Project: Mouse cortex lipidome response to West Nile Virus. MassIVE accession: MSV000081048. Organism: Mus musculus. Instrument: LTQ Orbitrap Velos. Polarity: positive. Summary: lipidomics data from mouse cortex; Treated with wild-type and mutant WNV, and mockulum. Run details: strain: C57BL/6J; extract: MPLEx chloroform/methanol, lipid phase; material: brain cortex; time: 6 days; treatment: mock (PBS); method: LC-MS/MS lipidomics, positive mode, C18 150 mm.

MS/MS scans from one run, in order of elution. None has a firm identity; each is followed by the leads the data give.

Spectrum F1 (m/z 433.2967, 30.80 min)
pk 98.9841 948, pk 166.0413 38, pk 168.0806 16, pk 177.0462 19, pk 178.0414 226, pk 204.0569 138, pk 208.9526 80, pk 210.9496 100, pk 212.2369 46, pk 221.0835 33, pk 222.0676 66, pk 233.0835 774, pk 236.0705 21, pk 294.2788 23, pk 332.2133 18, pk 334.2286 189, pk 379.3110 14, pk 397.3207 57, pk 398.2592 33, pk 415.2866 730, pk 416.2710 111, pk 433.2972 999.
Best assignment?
Mass differences fit NH3 to 416.2710, H2O to 415.2866. Formula: undetermined. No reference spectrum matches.

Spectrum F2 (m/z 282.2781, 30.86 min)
pk 95.0855 104 C7H11+, pk 97.0648 46 C6H9O+, pk 97.1011 155 C7H13+, pk 100.0756 71 C5H10NO+, pk 109.1011 88 C8H13+, pk 111.0804 58 C7H11O+, pk 111.1168 108 C8H15+, pk 114.0912 124 C6H12NO+, pk 121.1011 86 C9H13+, pk 123.1167 57 C9H15+, pk 125.0960 55 C8H13O+, pk 128.1068 97 C7H14NO+, pk 135.1167 141 C10H15+, pk 139.1116 52 C9H15O+, pk 142.1224 73 C8H16NO+, pk 149.1324 124 C11H17+, pk 156.1381 53 C9H18NO+, pk 163.1479 78, pk 177.1635 58, pk 247.2417 380 C18H31+, pk 265.2523 311 C18H33O+, pk 282.2788 999 C18H36NO+ precursor.
What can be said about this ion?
A weak lead: FA 18:1 amide, C18H35NO, [M+H]+.

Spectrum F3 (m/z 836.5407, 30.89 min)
pk 184.1119 24, pk 341.3177 22, pk 651.5850 999, pk 652.4824 19, pk 653.7434 24, pk 695.6833 103, pk 713.7008 43, pk 738.5023 45 C41H73NO8P+, pk 739.4602 11, pk 748.4238 25, pk 749.6771 95, pk 751.6757 13, pk 775.7598 26, pk 777.4855 313, pk 778.5435 14, pk 792.5299 30, pk 793.5959 203, pk 800.5543 25, pk 808.6732 21, pk 818.6556 269, pk 819.5370 33.
Identity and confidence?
Likely the lipid PS 40:6 (C46H78NO10P, [M+H]+). This scan alone may not settle the call.

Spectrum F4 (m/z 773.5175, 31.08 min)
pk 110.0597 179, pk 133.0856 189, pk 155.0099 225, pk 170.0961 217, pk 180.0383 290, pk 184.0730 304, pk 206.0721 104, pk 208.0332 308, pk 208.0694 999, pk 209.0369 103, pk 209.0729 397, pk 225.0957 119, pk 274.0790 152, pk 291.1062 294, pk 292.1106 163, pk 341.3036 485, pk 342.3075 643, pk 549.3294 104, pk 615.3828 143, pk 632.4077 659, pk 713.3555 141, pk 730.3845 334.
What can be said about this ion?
By mass alone: 170.0961 C12H12N+, 133.0856 C6H13O3+, 110.0597 C6H8NO+. Possible markers: 133.0856 (polyethylene glycol unit). Formula: undetermined. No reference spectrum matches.

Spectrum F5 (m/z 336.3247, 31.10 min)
pk 95.0854 115 C7H11+, pk 97.1010 78 C7H13+, pk 109.1010 102 C8H13+, pk 111.1166 45 C8H15+, pk 114.0911 49 C6H12NO+, pk 121.1009 55 C9H13+, pk 123.1166 76 C9H15+, pk 128.1066 56 C7H14NO+, pk 135.1165 70 C10H15+, pk 137.1321 46 C10H17+, pk 142.1222 45 C8H16NO+, pk 147.1165 32 C11H15+, pk 149.1322 58 C11H17+, pk 151.1478 33 C11H19+, pk 156.1379 35 C9H18NO+, pk 161.1320 39 C12H17+, pk 163.1477 39 C12H19+, pk 170.1534 34 C10H20NO+, pk 175.1475 36 C13H19+, pk 301.2882 293 C22H37+, pk 319.2989 521 C22H39O+, pk 336.3252 999 C22H42NO+ precursor.
What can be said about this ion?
Ion formula C22H42NO+; adduct and structure open.

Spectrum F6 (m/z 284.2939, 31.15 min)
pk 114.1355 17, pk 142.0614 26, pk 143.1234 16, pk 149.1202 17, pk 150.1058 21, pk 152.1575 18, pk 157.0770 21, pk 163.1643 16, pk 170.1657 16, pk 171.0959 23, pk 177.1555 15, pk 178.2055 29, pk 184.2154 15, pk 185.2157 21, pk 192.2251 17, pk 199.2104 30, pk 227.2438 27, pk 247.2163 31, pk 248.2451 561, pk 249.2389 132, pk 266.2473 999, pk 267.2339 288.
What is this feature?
Tentative composition C18H38NO+. Much of the strong signal is not assigned to this ion.

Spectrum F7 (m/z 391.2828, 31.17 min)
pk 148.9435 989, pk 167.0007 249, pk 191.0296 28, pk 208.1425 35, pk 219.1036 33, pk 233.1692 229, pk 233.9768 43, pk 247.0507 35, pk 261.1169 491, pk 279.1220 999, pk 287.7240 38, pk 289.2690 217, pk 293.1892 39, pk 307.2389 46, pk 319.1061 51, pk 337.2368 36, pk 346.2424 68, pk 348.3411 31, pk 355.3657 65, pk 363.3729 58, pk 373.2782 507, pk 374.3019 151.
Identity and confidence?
Tentative composition C24H39O4+. Much of the strong signal is not assigned to this ion.

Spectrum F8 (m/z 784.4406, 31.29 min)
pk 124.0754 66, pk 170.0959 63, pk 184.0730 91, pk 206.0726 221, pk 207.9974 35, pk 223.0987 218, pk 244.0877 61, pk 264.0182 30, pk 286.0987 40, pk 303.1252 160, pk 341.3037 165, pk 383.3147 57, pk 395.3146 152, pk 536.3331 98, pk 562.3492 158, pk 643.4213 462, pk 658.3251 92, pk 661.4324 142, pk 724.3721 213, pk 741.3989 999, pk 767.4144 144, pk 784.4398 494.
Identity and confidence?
Mass differences fit NH3 to 767.4144. By mass alone: 170.0959 C12H12N+, 124.0754 C7H10NO+. Formula: undetermined. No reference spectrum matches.

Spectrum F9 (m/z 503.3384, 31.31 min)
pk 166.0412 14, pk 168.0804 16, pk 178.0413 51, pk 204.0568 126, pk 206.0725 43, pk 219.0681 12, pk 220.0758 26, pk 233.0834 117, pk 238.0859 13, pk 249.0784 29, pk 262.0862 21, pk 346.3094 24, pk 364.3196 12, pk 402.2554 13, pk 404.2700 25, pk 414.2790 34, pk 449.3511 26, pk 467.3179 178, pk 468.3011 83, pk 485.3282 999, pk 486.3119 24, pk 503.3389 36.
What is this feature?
Mass differences fit H2O to 485.3282, 2 H2O to 467.3179. Ranked ion formulas (unconfirmed): C30H48ClN2O2+ (score 0.09, explains 100%). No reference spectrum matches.

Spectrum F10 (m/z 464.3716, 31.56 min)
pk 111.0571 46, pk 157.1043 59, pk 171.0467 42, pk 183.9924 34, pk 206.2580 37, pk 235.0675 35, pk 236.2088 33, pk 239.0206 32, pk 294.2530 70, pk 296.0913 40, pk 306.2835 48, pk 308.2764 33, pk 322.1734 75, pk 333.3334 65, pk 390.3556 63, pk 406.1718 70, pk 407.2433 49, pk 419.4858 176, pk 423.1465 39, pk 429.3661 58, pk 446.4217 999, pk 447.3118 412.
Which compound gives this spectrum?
Tentative composition C28H50NO4+.

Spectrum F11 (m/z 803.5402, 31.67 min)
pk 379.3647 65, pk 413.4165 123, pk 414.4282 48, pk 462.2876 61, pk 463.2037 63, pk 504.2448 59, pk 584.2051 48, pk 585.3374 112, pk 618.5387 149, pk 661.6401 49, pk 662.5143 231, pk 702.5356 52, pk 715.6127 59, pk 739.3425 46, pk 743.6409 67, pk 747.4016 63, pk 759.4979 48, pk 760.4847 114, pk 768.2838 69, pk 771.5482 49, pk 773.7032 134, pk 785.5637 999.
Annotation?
Tentative composition C48H76NaO8+. This scan alone may not settle the call.

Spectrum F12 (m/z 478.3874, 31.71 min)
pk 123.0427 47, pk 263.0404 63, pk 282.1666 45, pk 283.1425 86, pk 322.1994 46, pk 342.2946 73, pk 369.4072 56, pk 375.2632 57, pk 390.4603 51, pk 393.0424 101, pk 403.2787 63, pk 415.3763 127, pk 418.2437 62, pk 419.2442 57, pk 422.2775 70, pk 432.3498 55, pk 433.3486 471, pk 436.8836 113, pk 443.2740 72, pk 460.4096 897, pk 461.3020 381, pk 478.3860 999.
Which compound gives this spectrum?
Tentative composition C29H52NO4+. This scan alone may not settle the call. Much of the strong signal is not assigned to this ion.

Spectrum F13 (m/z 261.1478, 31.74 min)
pk 93.0698 733 C7H9+, pk 95.0854 498 C7H11+, pk 109.1007 481 C8H13+, pk 119.0854 380 C9H11+, pk 121.1007 999 C9H13+, pk 128.9540 396, pk 131.0848 352 C10H11+, pk 135.1165 888 C10H15+, pk 145.0998 460, pk 149.0235 631 C8H5O3+, pk 149.0973 433, pk 149.9260 356, pk 169.8562 317, pk 180.0599 339, pk 221.0749 393, pk 243.2101 732, pk 251.8407 322.
Best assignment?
Tentative composition C16H21O3+.
Structure candidates for C16H20O3 [M+H]+, most likely first: Conidione, CC1=CC2C(CC1)C(C)(C)OC21CC(=O)C=CC1=O 10% | 3-(2,2-dimethyl-1-adamantyl)furan-2,5-dione, CC1(C)C2CC3CC(C2)CC1(C1=CC(=O)OC1=O)C3 4% | other 86%

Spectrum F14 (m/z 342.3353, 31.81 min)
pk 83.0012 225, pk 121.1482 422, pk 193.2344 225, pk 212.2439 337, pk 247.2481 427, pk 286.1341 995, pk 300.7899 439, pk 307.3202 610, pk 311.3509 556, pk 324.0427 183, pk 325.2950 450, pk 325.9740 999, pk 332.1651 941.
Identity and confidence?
Ion formula C21H44NO2+; adduct and structure open. This scan alone may not settle the call.

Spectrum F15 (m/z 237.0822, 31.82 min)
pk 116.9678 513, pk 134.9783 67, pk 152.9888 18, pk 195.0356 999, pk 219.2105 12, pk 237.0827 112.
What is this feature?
Likely calcium adduct ion: CaC8H21O3S+.
